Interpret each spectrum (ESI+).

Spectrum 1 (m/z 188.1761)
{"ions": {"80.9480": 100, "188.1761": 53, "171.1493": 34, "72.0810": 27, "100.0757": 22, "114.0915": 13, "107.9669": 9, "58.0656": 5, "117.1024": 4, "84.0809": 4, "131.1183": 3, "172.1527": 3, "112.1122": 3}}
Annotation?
C9H22N3O+; most likely C9H21N3O as [M+H]+. No structure assigned. RT 0.5 min.

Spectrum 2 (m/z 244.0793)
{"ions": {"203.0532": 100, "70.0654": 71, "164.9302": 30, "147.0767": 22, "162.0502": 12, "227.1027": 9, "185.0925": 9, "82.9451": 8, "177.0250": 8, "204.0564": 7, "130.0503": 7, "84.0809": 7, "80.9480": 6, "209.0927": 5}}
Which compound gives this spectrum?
Tentative composition C8H15NNaO6+. This spectrum alone may not be enough to confirm it. (p = 0.66). RT 0.5 min.
Candidates for C8H15NO6 [M+Na]+, with the chance of each: 15% CN(C=O)C1C(O)OC(CO)C(O)C1O; 5% N-acetylglucosamine, CC(=O)NC1C(O)OC(CO)C(O)C1O; 3% N-Acetyl-D-Mannosamine, CC(=O)NC(C=O)C(O)C(O)C(O)CO; 77% none of these
Annotated peaks: 70.0654: C4H8N+; 84.0809: C5H10N+; 130.0503: C5H8NO3+; 203.0532: C6H12NaO6+ loss of C2H3N

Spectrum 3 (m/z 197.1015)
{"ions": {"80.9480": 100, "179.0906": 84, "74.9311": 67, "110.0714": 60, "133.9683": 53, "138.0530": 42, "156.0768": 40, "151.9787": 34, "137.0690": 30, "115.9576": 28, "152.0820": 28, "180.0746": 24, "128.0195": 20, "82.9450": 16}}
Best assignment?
C6H14N4NaO2+; most likely C6H14N4O2 as [M+Na]+. No structure assigned. Much of the strong signal is not assigned to this ion. RT 0.5 min.

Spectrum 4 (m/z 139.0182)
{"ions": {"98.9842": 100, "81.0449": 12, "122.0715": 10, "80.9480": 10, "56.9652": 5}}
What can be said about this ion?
Likely inorganic or metal-containing ion. (p = 0.80). RT 0.5 min.

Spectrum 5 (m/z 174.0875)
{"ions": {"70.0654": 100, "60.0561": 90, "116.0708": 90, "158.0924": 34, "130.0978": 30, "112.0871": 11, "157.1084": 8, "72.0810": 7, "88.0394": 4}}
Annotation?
Tentative composition C6H12N3O3+. (p = 0.51). RT 0.6 min.
Candidates for C6H11N3O3 [M+H]+, with the chance of each: 30% 2-oxoarginine, N=C(N)NCCCC(=O)C(=O)O; 70% none of these
Annotated peaks: 70.0654: C4H8N+; 72.0810: C4H10N+; 112.0871: C5H10N3+ loss of CH2O3; 116.0708: C5H10NO2+ loss of CH2N2O; 130.0978: C5H12N3O+ loss of CO2

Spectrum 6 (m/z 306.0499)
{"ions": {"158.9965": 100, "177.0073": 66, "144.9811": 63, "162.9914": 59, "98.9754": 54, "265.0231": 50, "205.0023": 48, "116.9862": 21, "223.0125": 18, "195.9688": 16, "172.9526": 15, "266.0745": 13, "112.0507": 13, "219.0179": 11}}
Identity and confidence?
Neutral losses: C5H7NO3 to 177.0073. Fragments with one fitting formula: 112.0507 C4H6N3O+. RT 0.6 min.

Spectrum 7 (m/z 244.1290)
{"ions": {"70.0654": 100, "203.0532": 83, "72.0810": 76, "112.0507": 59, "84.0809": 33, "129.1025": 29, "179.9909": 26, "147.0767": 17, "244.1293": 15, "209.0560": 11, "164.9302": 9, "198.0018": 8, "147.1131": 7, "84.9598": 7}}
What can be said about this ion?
Likely Pro-Gln, NC(=O)CCC(NC(=O)C1CCCN1)C(=O)O or a close isomer (C10H17N3O4, [M+H]+). (p = 0.86). RT 0.6 min.
Candidates for C10H17N3O4 [M+H]+, with the chance of each: 86% Pro-Gln, NC(=O)CCC(NC(=O)C1CCCN1)C(=O)O; 14% none of these
Annotated peaks: 70.0654: C4H8N+; 72.0810: C4H10N+; 84.0809: C5H10N+; 112.0507: C4H6N3O+; 129.1025: C6H13N2O+; 147.0767: C5H11N2O3+ loss of C5H7NO; 147.1131: C6H15N2O2+ loss of C4H3NO2; 244.1293: C10H18N3O4+ precursor

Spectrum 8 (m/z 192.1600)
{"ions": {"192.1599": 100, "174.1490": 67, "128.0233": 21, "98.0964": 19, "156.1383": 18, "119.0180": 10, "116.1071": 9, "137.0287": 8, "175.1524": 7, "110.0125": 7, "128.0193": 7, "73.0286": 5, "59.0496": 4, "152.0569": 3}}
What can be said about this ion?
C9H22NO3+; most likely C9H21NO3 as [M+H]+. No structure assigned. (p = 0.84). RT 0.6 min.
Annotated peaks: 59.0496: C3H7O+; 73.0286: C3H5O2+; 98.0964: C6H12N+ loss of C3H10O3; 116.1071: C6H14NO+ loss of C3H8O2; 156.1383: C9H18NO+ loss of 2 H2O; 174.1490: C9H20NO2+ loss of H2O; 192.1599: C9H22NO3+ precursor

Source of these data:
Source: Staphylococcus aureus
Mass spectrometer: Q Exactive
Preparation in this study: Culture supernatant sampled every 30 min; reverse-phase C18 LC-MS/MS on a Q Exactive, electrospray positive mode.
Sample metadata: time: 120 min; method: C18 reverse phase, positive ESI, Q Exactive; medium: RPMI + 10% LB; strain: USA300; material: culture supernatant
Project: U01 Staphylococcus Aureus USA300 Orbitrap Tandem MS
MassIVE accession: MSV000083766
